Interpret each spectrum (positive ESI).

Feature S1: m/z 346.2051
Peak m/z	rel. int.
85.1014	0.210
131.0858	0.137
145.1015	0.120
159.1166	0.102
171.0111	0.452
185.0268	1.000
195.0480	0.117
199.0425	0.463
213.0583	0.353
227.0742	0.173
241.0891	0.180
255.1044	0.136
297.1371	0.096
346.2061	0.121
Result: By mass alone: 159.1166 C12H15+, 145.1015 C11H13+, 131.0858 C10H11+, 85.1014 C6H13+. Retention 463 s.

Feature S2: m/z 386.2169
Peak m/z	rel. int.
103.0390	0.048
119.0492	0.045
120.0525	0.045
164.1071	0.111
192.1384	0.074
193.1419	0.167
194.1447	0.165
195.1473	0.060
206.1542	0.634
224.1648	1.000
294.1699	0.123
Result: By mass alone: 164.1071 C10H14NO+. Retention 468 s.

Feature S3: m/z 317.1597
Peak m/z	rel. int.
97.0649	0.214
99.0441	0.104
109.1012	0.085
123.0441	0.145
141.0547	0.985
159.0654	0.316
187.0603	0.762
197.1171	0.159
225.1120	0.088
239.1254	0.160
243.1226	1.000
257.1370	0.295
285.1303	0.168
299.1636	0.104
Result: By mass alone: 159.0654 C7H11O4+, 141.0547 C7H9O3+, 123.0441 C7H7O2+, 109.1012 C8H13+, 99.0441 C5H7O2+, 97.0649 C6H9O+. Retention 463 s.

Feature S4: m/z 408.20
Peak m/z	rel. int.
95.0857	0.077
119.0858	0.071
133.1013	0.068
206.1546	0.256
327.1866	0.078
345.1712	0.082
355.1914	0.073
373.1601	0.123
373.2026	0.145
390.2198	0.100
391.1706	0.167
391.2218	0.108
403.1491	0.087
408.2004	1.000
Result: By mass alone: 133.1013 C10H13+, 119.0858 C9H11+, 95.0857 C7H11+. Retention 469 s.

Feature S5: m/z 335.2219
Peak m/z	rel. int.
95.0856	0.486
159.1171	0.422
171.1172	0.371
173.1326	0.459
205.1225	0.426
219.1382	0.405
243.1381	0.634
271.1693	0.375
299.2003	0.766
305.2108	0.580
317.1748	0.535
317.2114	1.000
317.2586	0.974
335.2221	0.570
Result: By mass alone: 173.1326 C13H17+, 171.1172 C13H15+, 159.1171 C12H15+, 95.0856 C7H11+. Retention 465 s.

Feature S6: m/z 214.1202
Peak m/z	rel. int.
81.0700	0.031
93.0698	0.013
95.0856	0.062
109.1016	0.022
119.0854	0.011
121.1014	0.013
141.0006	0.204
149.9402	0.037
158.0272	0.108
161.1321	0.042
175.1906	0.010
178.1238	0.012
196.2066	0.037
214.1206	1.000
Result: By mass alone: 121.1014 C9H13+, 119.0854 C9H11+, 109.1016 C8H13+, 95.0856 C7H11+, 93.0698 C7H9+, 81.0700 C6H9+. Retention 469 s.

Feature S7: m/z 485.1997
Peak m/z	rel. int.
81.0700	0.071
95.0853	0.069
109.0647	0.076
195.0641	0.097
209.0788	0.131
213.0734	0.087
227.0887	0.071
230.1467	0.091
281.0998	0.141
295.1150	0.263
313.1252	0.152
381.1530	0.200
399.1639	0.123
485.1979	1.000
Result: By mass alone: 109.0647 C7H9O+, 95.0853 C7H11+, 81.0700 C6H9+. Retention 470 s.

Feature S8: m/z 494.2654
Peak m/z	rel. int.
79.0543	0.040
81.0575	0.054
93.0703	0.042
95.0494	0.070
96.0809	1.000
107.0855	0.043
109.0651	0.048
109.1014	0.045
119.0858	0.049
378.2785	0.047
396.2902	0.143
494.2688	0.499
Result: By mass alone: 96.0809 C6H10N+, 95.0494 C6H7O+. Retention 464 s.

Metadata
Source given for the study: environmental samples
Acquired on: Q Exactive
Extract: solid-phase extraction (PPL)
Setting: coral reef, Moorea
Material: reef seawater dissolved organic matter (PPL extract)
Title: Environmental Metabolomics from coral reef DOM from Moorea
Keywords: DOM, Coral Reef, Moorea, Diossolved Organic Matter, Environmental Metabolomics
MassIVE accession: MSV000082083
